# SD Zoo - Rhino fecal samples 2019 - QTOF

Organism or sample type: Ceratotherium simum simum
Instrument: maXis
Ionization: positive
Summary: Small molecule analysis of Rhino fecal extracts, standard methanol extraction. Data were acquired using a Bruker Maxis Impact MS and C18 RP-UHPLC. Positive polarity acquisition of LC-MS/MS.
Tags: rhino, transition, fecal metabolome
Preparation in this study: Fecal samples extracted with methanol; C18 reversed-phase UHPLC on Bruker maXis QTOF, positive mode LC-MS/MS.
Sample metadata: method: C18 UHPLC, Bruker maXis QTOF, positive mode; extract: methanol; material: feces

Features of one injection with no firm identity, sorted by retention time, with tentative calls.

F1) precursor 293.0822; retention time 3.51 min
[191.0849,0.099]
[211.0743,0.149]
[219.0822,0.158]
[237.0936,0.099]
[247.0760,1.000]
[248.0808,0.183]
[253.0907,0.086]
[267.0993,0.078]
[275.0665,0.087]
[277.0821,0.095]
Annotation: Composition C18H13O4+; not identified further. A better scan would help confirm this. Estimated probability 0.97.
Peak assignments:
m/z 191.0849 C15H11+ loss of C3H2O4
m/z 211.0743 C14H11O2+ loss of C4H2O2
m/z 219.0822 C16H11O+ loss of C2H2O3
m/z 247.0760 C17H11O2+ loss of CH2O2

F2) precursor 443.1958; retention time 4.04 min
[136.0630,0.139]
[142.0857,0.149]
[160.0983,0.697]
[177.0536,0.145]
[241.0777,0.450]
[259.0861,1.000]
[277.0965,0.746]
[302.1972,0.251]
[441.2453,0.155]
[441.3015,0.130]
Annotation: No annotation.

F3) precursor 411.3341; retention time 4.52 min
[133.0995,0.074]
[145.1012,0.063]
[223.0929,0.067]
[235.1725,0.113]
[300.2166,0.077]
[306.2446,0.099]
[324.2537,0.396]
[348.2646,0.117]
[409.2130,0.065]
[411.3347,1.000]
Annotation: Composition C22H43N4O3+; not identified further. A better scan would help confirm this. Estimated probability 0.96.
Peak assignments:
m/z 145.1012 C11H13+
m/z 306.2446 C19H32NO2+ loss of C3H11N3O
m/z 324.2537 C19H34NO3+ loss of C3H9N3
m/z 348.2646 C20H34N3O2+ loss of C2H9NO
m/z 411.3347 precursor

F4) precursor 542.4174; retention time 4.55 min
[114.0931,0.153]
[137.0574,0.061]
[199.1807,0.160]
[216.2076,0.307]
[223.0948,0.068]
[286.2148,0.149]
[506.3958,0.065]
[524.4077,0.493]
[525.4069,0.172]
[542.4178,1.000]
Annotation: Neutral losses: H2O to 524.4077, 2 H2O to 506.3958.

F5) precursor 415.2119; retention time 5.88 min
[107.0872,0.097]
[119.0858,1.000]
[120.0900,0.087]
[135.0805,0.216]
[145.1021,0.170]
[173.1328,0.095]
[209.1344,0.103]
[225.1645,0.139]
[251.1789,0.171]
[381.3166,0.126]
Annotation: Ion formula probably C24H31O6+. Estimated probability 0.61.
Chance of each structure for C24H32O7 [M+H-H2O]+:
COCC(Cc1ccc(OC)c(OC)c1)C(COC)Cc1cc(OC)c2c(c1)OCO2 0.14
something else 0.86
Peak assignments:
m/z 119.0858 C9H11+
m/z 135.0805 C9H11O+
m/z 145.1021 C11H13+
m/z 173.1328 C13H17+
m/z 209.1344 C16H17+
m/z 225.1645 C17H21+ loss of C7H10O6
m/z 251.1789 C19H23+ loss of C5H8O6

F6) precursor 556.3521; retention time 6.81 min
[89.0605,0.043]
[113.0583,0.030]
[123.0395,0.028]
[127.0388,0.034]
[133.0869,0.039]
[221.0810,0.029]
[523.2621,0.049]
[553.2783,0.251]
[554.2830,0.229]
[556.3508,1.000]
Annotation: Small ions: 133.0869 C6H13O3+, 89.0605 C4H9O2+. Commonly read as 133.0869 (polyethylene glycol unit), 89.0605 (polyethylene glycol unit), though other structures fit.
